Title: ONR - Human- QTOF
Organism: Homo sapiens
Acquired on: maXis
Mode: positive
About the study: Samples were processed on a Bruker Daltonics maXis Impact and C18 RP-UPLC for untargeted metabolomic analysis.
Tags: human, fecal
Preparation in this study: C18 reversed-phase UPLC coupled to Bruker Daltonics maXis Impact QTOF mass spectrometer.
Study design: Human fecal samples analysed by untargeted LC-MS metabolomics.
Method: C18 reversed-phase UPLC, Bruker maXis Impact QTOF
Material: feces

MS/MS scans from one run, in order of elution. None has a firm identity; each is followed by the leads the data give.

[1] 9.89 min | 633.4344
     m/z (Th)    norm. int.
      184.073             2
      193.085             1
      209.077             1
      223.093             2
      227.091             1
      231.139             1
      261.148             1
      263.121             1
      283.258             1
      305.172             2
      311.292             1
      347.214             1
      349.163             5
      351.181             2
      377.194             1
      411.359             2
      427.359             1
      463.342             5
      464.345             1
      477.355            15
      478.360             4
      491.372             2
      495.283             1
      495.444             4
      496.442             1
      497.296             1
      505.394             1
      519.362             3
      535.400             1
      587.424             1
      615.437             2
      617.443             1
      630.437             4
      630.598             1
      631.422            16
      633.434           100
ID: No annotation.

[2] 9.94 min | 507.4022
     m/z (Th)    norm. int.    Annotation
      167.106             9   C10H15O2+
      191.107             3
      209.117             9
      223.130           100 C11H20NaO3+
      224.135            19
      235.132             3
      477.356             7 C27H50NaO5+ loss of C2H6
      504.338            16
      505.347            10
      505.382            10
      507.396            24
ID: C29H56NaO5+; most likely C29H56O5 as [M+Na]+. No structure assigned.

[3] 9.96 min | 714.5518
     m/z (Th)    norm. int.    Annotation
      233.226             4     C17H29+
      245.227             4     C18H29+
      250.253            10    C17H32N+
      262.253           100    C18H32N+
      263.256            19
      264.267             8
      272.259             6  C16H34NO2+
      280.264            11   C18H34NO+
      504.478             5  C33H62NO2+
      516.477            21 C34H62NO2+ loss of C6H14O7
      517.480             9
      518.491             6
      534.488            16 C34H64NO3+ loss of C6H12O6
      535.491             5
      696.540             6 C40H74NO8+ loss of H2O
      712.531             5
ID: Tentatively the lipid HexCer 34:2;O3 (C40H75NO9, [M+H]+).

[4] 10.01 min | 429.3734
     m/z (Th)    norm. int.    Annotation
       81.070             7       C6H9+
       95.086            12      C7H11+
      105.071             3       C8H9+
      107.085             5      C8H11+
      109.101             7      C8H13+
      119.086             4      C9H11+
      121.102             5      C9H13+
      123.117             7      C9H15+
      131.085             3     C10H11+
      133.101             5     C10H13+
      135.117             8     C10H15+
      145.101             7     C11H13+
      147.117             7     C11H15+
      149.095             4
      149.133             4     C11H17+
      157.101             9     C12H13+
      159.117            10     C12H15+
      161.096             5    C11H13O+
      161.132             4     C12H17+
      163.112             6    C11H15O+
      163.148             3     C12H19+
      171.117             5     C13H15+
      173.133             6     C13H17+
      175.112            16    C12H15O+
      187.149             3     C14H19+
      189.129             3
      201.164             3     C15H21+
      211.149             4     C16H19+
      215.144             4    C15H19O+
      253.196             4
      271.206             4 C19H27O+ loss of C10H22O
      393.352            14 C29H45+ loss of 2 H2O
      394.356             4
      411.363            25 C29H47O+ loss of H2O
      412.365             7
      429.373           100 C29H49O2+ (precursor)
ID: Tentatively CCC(CCC(C)C1CCC2C3C(=O)C=C4CC(O)CCC4(C)C3CCC12C)C(C)C or a related isomer (C29H48O2, [M+H]+). Likely class: Steroids and steroid derivatives.
Ranked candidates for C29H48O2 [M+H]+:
- CCC(CCC(C)C1CCC2C3C(=O)C=C4CC(O)CCC4(C)C3CCC12C)C(C)C, p=0.24
- 6alpha-hydroxystigmast-4-en-3-one, CCC(CCC(C)C1CCC2C3CC(O)C4=CC(=O)CCC4(C)C3CCC12C)C(C)C, p=0.10
- CCC(CCC(C)C1CCC2C3C(C=O)=C4CC(O)CCC4(C)C3CCC12C)C(C)C, p=0.05
- not listed, p=0.61

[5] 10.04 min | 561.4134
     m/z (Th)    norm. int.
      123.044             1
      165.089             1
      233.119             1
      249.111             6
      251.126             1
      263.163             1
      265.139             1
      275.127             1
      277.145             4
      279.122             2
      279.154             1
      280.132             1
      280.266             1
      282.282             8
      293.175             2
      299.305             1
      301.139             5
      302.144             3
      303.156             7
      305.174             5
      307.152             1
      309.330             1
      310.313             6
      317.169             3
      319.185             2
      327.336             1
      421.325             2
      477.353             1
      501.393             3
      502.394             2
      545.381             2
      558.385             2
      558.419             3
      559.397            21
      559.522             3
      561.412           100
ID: Ion formula probably C32H58NaO6+.

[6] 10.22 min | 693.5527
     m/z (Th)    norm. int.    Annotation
      262.254            10    C18H32N+
      264.271             3
      267.121             4
      326.305             9  C20H40NO2+
      534.526             7 C35H68NO2+ loss of C2H10NO5P
      552.535           100 C35H70NO3+ loss of C2H8NO4P
      553.539            41
      554.540             9
      690.469             8
      691.497            30
ID: Likely the lipid PE-Cer 35:0;O3 (C37H77N2O7P, [M+H]+).

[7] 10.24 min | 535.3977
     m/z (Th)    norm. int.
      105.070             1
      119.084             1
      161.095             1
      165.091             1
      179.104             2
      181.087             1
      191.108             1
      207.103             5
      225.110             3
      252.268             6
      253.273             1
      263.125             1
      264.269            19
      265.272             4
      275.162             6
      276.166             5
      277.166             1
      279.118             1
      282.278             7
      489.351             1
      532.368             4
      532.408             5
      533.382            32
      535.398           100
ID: Ion formula probably C30H56NaO6+. Another ion of the same compound would help confirm this.

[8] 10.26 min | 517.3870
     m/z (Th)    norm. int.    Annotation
      233.115           100 C12H18NaO3+
      234.118            14
      235.130            17 C12H20NaO3+
      517.387            28 C30H54NaO5+ (precursor)
ID: C30H54NaO5+; most likely C30H54O5 as [M+Na]+. No structure assigned.

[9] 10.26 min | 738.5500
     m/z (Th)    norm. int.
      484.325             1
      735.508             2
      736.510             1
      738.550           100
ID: The ion is C40H77NNaO9+. Another ion of the same compound would help confirm this.

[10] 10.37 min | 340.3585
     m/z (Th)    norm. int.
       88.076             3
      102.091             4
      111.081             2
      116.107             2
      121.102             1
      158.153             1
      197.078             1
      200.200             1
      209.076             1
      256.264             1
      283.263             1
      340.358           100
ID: Tentative formulas, best first: C22H46NO+ (score 0.57, explains 54%). Top candidate: [M+H]+ of C22H45NO. Under C22H46NO+: assigned ions: 256.264 C16H34NO+, 158.153 C9H20NO+, 121.102 C9H13+, 116.107 C6H14NO+, 111.081 C7H11O+, 102.091 C5H12NO+, 88.076 C4H10NO+.

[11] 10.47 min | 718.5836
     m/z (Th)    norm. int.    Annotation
      266.285            15    C18H36N+
      267.287             3
      272.259            12  C16H34NO2+
      284.295            23   C18H38NO+
      285.299             4
      520.510             8 C34H66NO2+ loss of C6H14O7
      521.513             4
      538.520           100 C34H68NO3+ loss of C6H12O6
      539.523            40
      540.526             6
      556.531            29 C34H70NO4+ loss of C6H10O5
      557.534            11
ID: Likely the lipid HexCer 34:0;O3 (C40H79NO9, [M+H]+).

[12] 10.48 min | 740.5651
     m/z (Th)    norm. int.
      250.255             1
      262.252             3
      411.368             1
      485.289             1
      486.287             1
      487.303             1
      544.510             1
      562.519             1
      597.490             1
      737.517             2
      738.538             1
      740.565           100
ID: The ion is C40H79NNaO9+. Another ion of the same compound would help confirm this.

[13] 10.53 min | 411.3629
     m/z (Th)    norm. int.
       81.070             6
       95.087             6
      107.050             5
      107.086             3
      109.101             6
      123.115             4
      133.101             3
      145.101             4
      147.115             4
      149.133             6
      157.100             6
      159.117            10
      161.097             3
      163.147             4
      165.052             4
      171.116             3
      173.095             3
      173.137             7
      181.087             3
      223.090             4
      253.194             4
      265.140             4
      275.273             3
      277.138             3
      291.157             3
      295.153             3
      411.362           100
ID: The ion is C29H47O+.

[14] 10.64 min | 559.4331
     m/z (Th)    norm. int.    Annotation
      261.147           100 C14H22NaO3+
      262.149            16
      275.161            33 C15H24NaO3+
      276.168             4
      277.143             7 C14H22NaO4+
      284.296             6
      303.193             5 C17H28NaO3+
      411.364            20
      412.368             7
      505.383             3
      538.522             4
      557.417            10
      559.432            78 C33H60NaO5+ (precursor)
ID: Ion formula probably C33H60NaO5+.

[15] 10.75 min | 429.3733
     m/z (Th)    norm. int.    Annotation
      109.101             3
      137.096             6     C9H13O+
      149.097            10    C10H13O+
      163.113            16    C11H15O+
      165.091           100   C10H13O2+
      166.095            10
      175.112             6    C12H15O+
      177.090            17   C11H13O2+
      187.111             4
      191.107            16   C12H15O2+
      205.122            16   C13H17O2+
      219.138            10   C14H19O2+
      233.154             4
      247.170             4
      429.371            12 C29H49O2+ (precursor)
ID: C29H49O2+; most likely C29H48O2 as [M+H]+. No structure assigned.
Ranked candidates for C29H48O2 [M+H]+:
- C=C(C)CCCC(C)CCCC(C)CCCC1(C)CCc2c(C)c(O)c(C)c(C)c2O1, p=0.30
- C=C(C)C(CCC(C)CCCC(C)C)CCC1(C)CCc2c(C)c(O)c(C)c(C)c2O1, p=0.03
- not listed, p=0.67

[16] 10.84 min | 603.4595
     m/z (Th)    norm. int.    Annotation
      317.173            17 C17H26NaO4+
      319.188           100 C17H28NaO4+
      320.192            18
      601.443            21
      603.459            51 C35H64NaO6+ (precursor)
ID: Ion formula probably C35H64NaO6+.
Ranked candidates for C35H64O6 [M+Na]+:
- Longifolicin, CCCCCCCCCCCCCCC(O)C1CCC(C(O)CCC(O)CCCCCCCC2=CC(C)OC2=O)O1, p=0.04
- Murisolin, CCCCCCCCCCCCC(O)C1CCC(C(O)CCCCCCCCCCC(O)CC2=CC(C)OC2=O)O1, p=0.04
- Corossoline, CCCCCCCCCCCCC(O)C1CCC(C(O)CCCCC(O)CCCCCCCC2=CC(C)OC2=O)O1, p=0.03
- not listed, p=0.89
